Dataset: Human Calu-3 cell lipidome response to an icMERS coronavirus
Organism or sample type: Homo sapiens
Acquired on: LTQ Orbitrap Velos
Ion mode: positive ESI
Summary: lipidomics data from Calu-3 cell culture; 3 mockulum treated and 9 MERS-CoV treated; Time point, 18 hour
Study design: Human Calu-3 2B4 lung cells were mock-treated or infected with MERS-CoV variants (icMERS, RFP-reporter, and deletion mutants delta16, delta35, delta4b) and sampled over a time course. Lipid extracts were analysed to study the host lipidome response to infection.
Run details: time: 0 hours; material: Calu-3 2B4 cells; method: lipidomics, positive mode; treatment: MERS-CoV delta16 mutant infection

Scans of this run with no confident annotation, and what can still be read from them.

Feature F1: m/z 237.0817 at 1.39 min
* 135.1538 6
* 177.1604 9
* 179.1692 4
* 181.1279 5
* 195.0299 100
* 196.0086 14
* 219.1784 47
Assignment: Likely calcium adduct ion: CaC8H21O3S+. A better scan would help confirm this.

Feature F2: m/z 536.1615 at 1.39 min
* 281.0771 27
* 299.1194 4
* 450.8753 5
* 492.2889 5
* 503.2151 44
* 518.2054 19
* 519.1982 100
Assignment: Reads as siloxane background ion. A better scan would help confirm this.

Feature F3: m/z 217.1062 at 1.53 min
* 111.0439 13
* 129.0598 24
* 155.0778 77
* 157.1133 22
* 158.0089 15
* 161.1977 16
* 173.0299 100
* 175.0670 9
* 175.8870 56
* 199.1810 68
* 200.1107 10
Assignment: Ion formula probably C10H17O5+. A better scan would help confirm this. Much of the strong signal is not assigned to this ion.

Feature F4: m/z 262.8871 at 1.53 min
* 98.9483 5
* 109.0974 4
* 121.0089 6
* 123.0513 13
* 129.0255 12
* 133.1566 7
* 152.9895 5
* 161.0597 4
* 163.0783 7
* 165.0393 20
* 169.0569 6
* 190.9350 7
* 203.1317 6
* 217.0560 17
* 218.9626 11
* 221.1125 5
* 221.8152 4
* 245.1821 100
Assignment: Reads as inorganic or metal-containing ion. A better scan would help confirm this.

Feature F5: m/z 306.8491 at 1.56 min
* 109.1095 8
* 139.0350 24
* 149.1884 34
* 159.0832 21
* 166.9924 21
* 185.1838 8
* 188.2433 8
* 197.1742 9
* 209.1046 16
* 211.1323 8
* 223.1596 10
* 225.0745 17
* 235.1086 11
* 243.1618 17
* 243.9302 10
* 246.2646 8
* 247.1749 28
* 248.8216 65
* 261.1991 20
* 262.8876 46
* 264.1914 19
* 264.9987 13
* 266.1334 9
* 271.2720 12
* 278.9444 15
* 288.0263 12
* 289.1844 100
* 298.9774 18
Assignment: Reads as inorganic or metal-containing ion. A better scan would help confirm this.

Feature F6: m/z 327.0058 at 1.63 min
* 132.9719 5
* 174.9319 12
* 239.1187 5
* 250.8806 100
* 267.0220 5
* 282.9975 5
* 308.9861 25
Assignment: Ion formula C9H19Cl3O4P+; adduct and structure open. A better scan would help confirm this. Much of the strong signal is not assigned to this ion.

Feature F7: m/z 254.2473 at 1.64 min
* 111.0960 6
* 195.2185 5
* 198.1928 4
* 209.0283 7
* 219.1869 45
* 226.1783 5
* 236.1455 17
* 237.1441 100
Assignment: Ion formula probably C16H32NO+. A better scan would help confirm this. Much of the strong signal is not assigned to this ion.

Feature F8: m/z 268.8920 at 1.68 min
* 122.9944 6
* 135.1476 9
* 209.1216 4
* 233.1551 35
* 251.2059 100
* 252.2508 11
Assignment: Reads as inorganic or metal-containing ion. A better scan would help confirm this.

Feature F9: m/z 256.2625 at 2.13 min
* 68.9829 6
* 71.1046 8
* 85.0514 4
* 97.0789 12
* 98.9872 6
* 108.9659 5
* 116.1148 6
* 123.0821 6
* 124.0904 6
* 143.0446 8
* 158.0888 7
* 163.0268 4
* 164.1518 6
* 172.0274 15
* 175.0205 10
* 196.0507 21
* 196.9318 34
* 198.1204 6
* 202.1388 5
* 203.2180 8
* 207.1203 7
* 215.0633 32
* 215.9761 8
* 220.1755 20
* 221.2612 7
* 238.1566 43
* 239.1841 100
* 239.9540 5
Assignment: Ion formula probably C16H34NO+. A better scan would help confirm this. Much of the strong signal is not assigned to this ion.

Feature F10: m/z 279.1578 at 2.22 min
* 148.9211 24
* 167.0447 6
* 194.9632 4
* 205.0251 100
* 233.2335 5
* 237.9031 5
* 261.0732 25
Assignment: Ion formula probably C16H23O4+. A better scan would help confirm this. Much of the strong signal is not assigned to this ion.

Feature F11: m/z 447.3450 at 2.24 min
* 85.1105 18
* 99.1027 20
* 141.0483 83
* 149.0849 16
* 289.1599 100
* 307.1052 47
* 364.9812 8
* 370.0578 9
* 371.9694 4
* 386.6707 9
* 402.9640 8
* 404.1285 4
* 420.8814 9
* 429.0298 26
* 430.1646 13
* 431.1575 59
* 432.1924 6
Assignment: Ion formula probably C28H47O4+. A better scan would help confirm this. Much of the strong signal is not assigned to this ion.

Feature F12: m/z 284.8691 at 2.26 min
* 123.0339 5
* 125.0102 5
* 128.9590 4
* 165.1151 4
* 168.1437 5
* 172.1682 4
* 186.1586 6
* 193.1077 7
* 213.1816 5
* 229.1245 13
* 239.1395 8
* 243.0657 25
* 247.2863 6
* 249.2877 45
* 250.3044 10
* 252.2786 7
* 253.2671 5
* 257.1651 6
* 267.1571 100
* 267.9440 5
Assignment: Reads as inorganic or metal-containing ion. A better scan would help confirm this.

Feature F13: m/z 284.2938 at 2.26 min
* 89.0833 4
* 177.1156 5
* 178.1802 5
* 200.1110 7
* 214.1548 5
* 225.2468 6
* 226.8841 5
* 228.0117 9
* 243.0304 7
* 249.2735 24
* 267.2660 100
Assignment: Ion formula probably C18H38NO+.

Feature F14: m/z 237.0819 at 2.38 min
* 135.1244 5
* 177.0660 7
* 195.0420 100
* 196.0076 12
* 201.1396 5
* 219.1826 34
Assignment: Likely calcium adduct ion: CaC8H21O3S+. A better scan would help confirm this.

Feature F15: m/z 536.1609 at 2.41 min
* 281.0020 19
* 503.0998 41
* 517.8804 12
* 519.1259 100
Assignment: Reads as siloxane background ion. A better scan would help confirm this.

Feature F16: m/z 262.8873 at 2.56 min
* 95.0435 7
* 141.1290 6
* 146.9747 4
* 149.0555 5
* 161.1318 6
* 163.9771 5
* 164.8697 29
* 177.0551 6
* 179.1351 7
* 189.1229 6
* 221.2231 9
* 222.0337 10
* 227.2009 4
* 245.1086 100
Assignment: Reads as inorganic or metal-containing ion. A better scan would help confirm this.

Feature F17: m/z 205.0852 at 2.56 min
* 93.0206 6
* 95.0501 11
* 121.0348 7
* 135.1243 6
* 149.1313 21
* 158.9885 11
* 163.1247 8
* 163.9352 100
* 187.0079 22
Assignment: Ion formula probably C12H13O3+. A better scan would help confirm this. Much of the strong signal is not assigned to this ion.

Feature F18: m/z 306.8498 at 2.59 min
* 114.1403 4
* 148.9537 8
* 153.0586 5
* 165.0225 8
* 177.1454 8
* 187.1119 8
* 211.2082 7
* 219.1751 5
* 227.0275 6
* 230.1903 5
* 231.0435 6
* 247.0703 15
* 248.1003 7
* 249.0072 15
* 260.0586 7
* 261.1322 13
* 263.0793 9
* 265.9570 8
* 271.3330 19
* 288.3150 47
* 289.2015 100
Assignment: Reads as inorganic or metal-containing ion. A better scan would help confirm this.

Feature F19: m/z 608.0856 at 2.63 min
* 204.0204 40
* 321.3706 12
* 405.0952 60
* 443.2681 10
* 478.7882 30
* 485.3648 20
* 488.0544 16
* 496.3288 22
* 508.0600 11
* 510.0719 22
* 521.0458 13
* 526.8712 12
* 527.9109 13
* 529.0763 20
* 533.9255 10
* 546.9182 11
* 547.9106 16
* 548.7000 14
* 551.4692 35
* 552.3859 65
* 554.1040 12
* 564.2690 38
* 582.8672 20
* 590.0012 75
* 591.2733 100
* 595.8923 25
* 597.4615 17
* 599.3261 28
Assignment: Ion formula probably C17H28N3O17P2+. Much of the strong signal is not assigned to this ion.
